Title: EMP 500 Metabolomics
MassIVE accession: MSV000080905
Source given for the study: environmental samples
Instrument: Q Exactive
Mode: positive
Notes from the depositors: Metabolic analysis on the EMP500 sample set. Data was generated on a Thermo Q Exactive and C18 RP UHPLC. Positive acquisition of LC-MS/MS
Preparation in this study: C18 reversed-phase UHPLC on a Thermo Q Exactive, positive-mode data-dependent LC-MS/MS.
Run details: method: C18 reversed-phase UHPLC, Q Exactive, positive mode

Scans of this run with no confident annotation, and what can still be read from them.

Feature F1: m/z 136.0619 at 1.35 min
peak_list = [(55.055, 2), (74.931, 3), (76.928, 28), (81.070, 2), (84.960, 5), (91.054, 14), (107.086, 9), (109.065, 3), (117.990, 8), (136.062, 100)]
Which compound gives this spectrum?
Best ion formula, uncertain: C5H6N5+. A better scan would help confirm this.

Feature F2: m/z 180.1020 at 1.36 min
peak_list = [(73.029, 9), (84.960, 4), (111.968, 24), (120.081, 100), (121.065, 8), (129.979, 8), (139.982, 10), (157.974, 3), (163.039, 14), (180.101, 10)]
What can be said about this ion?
[M+H]+ of C10H13NO2; best candidate, uncertain: Methyl l-phenylalaninate, COC(=O)C(N)Cc1ccccc1.
Chance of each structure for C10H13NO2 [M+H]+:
Methyl l-phenylalaninate, COC(=O)C(N)Cc1ccccc1, p=0.69
none of these, p=0.31
Peak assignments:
73.029 = C3H5O2+
120.081 = C8H10N+ (loss of C2H4O2)
121.065 = C8H9O+ (loss of C2H5NO)
180.101 = precursor

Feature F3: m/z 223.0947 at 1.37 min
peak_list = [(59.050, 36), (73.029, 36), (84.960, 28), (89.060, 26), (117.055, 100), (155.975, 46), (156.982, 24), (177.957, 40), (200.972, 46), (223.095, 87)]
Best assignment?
Best ion formula, uncertain: C10H16NaO4+. This ion alone may not settle the call.

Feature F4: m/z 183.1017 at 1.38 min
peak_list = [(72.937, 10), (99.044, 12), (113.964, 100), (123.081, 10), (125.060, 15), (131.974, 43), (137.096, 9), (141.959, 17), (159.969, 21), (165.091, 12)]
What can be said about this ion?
Reads as inorganic or metal-containing ion.

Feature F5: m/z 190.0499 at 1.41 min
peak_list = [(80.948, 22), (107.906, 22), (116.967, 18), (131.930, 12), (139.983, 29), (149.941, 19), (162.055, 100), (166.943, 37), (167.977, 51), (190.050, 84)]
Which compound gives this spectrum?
[M+H]+ of C10H7NO3; best candidate, uncertain: Kynurenic acid, O=C(O)c1cc(=O)c2ccccc2[nH]1. Some main peaks are unassigned, so the spectrum may be mixed.

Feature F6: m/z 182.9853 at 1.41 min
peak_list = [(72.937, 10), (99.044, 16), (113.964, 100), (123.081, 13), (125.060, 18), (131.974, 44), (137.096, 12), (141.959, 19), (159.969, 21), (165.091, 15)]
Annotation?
Probably not a sample metabolite as such: iron adduct ion, FeC5H7N2O2+. A better scan would help confirm this.

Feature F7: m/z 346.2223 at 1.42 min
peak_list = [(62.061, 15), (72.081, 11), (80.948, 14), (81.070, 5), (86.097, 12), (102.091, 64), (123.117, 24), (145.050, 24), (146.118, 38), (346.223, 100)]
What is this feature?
Best ion formula, uncertain: C17H32NO6+.
Peak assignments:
62.061 = C2H8NO+
72.081 = C4H10N+
81.070 = C6H9+
86.097 = C5H12N+
102.091 = C5H12NO+
123.117 = C9H15+
145.050 = C6H9O4+
146.118 = C7H16NO2+
346.223 = precursor

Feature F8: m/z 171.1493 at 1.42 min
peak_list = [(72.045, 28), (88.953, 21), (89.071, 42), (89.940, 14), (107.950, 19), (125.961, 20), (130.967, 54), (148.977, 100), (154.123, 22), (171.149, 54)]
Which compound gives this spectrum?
Best ion formula, uncertain: C9H19N2O+. Some main peaks are unassigned, so the spectrum may be mixed.
